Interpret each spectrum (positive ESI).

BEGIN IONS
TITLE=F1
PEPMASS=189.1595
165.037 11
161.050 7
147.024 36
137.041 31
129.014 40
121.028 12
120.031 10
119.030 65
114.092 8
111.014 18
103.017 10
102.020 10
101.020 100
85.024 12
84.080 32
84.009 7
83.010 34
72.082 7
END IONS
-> The ion is C9H21N2O2+. A better scan would help confirm this. Some main peaks are unassigned, so the spectrum may be mixed. tR 0.2 min.

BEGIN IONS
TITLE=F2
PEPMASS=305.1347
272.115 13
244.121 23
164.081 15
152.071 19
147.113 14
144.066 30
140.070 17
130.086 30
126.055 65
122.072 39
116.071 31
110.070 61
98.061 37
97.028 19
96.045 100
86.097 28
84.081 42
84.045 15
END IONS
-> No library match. Formula: undetermined. Fragments with one fitting formula: 116.071 C5H10NO2+, 86.097 C5H12N+, 84.081 C5H10N+, 84.045 C4H6NO+. tR 0.5 min.

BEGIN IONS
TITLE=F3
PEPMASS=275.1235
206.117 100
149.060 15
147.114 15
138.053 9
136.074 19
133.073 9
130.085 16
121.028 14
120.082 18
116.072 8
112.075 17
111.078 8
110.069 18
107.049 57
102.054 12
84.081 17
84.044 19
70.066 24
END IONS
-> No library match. Formula: undetermined. Fragments with one fitting formula: 102.054 C4H8NO2+, 84.081 C5H10N+, 70.066 C4H8N+. tR 0.6 min.

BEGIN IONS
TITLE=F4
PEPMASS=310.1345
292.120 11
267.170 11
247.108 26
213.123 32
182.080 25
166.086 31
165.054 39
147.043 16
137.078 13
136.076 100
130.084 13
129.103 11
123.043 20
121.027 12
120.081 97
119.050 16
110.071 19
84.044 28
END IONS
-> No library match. Formula: undetermined. Fragments with one fitting formula: 120.081 C8H10N+. tR 0.6 min.

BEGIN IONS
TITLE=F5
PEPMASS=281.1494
281.150 16 C14H21N2O4+ (precursor)
235.143 8 C13H19N2O2+ (CH2O2 lost)
182.081 8 C9H12NO3+ (C5H9NO lost)
165.054 23 C9H9O3+
137.060 12 C8H9O2+
136.076 44 C8H10NO+
134.060 13 C8H8NO+
133.065 8 C9H9O+
132.065 32 C5H10NO3+
123.079 31 C8H11O+
123.046 11
121.084 10
120.081 100 C8H10N+
110.073 10
103.054 10 C8H7+
86.061 10 C4H8NO+
84.081 13 C5H10N+
72.082 10 C4H10N+
END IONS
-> Ion C14H21N2O4+, likely [M+H]+ of C14H20N2O4; structure open. (p = 0.77). tR 0.9 min.

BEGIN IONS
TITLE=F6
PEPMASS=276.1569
259.145 17
189.122 12 C8H17N2O3+ (C3H5NO2 lost)
187.005 10
175.085 20 C10H11N2O+
156.078 10
136.075 68 C8H10NO+
133.103 11
132.102 13 C6H14NO2+
132.066 22 C5H10NO3+
130.087 9 C6H12NO2+
121.063 9 C8H9O+
120.081 100 C8H10N+
119.048 11 C8H7O+
116.070 13 C5H10NO2+
107.049 51 C7H7O+
91.055 30 C7H7+
86.097 20 C5H12N+
84.080 11 C5H10N+
END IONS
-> Ion C11H22N3O5+, likely [M+H]+ of C11H21N3O5; structure open. A better scan would help confirm this. (p = 0.82). tR 1.0 min.
Possible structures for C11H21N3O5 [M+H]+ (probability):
  Ser-Gly-Ile, CCC(C)C(NC(=O)CNC(=O)C(N)CO)C(=O)O (0.09)
  Ser-Gly-Leu, CC(C)CC(NC(=O)CNC(=O)C(N)CO)C(=O)O (0.06)
  other (0.85)

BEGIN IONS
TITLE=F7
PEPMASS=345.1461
309.140 7
301.121 7
285.098 8
239.138 7
229.155 10 C16H21O+
189.124 7
165.054 11 C9H9O3+
162.055 7 C9H8NO2+
155.082 7 C7H11N2O2+
137.078 10
136.075 100 C8H10NO+
130.086 10 C6H12NO2+
129.104 9 C6H13N2O+
119.048 20 C8H7O+
110.072 7
91.052 11 C7H7+
86.096 8 C5H12N+
84.082 8 C5H10N+
END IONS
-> Tentatively Tyr-Tyr, NC(Cc1ccc(O)cc1)C(=O)NC(Cc1ccc(O)cc1)C(=O)O or a related isomer (C18H20N2O5, [M+H]+). Class: Carboxylic acids and derivatives. (p = 0.66). tR 1.7 min.
Possible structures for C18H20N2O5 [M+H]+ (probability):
  Tyr-Tyr, NC(Cc1ccc(O)cc1)C(=O)NC(Cc1ccc(O)cc1)C(=O)O (0.24)
  other (0.76)

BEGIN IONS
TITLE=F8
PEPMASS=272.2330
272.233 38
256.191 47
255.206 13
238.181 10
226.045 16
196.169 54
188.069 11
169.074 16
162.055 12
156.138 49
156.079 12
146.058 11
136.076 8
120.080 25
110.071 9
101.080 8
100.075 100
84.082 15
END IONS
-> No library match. Tentative formulas, best first: C14H30N3O2+ (score 0.62, explains 57%). The first would be C14H29N3O2 as [M+H]+. If C14H30N3O2+: fragment formulas: 255.206 C14H27N2O2+, 196.169 C12H22NO+, 156.138 C9H18NO+, 136.076 C8H10NO+, 120.080 C8H10N+, 110.071 C5H8N3+, 100.075 C5H10NO+, 84.082 C5H10N+. Neutral losses: NH3 to 255.206. tR 2.3 min.

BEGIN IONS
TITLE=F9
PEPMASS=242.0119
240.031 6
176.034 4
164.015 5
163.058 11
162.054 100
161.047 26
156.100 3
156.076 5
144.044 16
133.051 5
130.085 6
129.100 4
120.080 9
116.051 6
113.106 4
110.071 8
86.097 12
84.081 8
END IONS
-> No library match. Tentative formulas, best first: C10H10ClNO2P+ (score 0.17, explains 54%); C9H8NO5S+ (score 0.15, explains 42%). Neutral losses: SO3 to 162.054. tR 2.5 min.

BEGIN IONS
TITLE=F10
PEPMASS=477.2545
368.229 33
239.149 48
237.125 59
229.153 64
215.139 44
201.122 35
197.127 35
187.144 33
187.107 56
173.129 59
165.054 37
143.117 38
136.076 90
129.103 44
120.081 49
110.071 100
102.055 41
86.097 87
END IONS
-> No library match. Formula: undetermined. Fragments with one fitting formula: 102.055 C4H8NO2+, 86.097 C5H12N+. tR 3.1 min.

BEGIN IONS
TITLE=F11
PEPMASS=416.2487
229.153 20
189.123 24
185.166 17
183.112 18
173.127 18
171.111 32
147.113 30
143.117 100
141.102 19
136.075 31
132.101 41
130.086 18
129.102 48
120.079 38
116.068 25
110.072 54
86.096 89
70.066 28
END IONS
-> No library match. Formula: undetermined. Fragments with one fitting formula: 116.068 C5H10NO2+, 86.096 C5H12N+, 70.066 C4H8N+. tR 3.3 min.

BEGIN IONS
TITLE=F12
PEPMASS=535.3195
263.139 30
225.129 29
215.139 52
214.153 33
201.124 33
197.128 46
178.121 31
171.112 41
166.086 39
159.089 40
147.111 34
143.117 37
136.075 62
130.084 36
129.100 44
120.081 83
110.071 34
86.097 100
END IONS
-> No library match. Formula: undetermined. Fragments with one fitting formula: 86.097 C5H12N+. tR 3.4 min.

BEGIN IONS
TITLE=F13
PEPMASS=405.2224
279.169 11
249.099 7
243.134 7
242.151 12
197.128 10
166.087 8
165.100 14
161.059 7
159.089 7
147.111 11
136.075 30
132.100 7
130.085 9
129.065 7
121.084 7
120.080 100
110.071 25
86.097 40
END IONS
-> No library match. Tentative formulas, best first: C18H33N2O8+ (score 0.11, explains 96%). Fragments with one fitting formula: 86.097 C5H12N+. tR 3.5 min.

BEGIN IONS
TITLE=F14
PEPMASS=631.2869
614.284 32
376.222 25
340.193 26
288.120 37
277.191 32
263.138 38
229.154 100
228.132 30
206.117 29 C12H16NO2+
201.123 32
197.127 24
187.142 33 C9H19N2O2+
173.128 36
171.111 26
136.075 52
120.080 45 C8H10N+
116.071 30 C5H10NO2+
86.097 73 C5H12N+
END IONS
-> Ion formula probably C29H44N4NaO10+. This ion alone may not settle the call. (p = 0.62). tR 3.6 min.

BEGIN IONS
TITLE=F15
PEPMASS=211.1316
205.015 6
187.004 8
153.069 4
149.058 62 C9H9O2+ (C3H10O lost)
131.049 5 C9H7O+ (C3H12O2 lost)
121.099 5 C9H13+ (C3H6O3 lost)
119.088 4
108.051 7
107.048 9 C7H7O+
106.035 4
105.069 8 C8H9+
105.033 100 C7H5O+
95.047 12
81.074 4
81.033 5 C5H5O+
79.054 4
77.039 9 C6H5+
END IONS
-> Ion C12H19O3+, likely [M+H]+ of C12H18O3; structure open. (p = 0.83). tR 3.8 min.

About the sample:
Species: Mus musculus
Acquired on: maXis
Preparation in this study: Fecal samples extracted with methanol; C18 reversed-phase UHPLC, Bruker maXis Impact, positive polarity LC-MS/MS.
Run details: method: C18 RP-UHPLC, positive mode, maXis Impact; material: feces; extract: methanol
Title: SEED Mouse Fecal
